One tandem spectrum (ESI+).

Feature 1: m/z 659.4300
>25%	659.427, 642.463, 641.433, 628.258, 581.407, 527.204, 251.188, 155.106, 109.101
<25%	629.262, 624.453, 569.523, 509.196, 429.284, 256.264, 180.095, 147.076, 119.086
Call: Tentative composition C42H59O6+. Observed at 8.7 min.

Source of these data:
Source given for the study: unidentified soil organisms
Instrument: TripleTOF 5600
Material: soil
Method: positive mode, TripleTOF 5600
Title: Nitrogen deposition soil samples
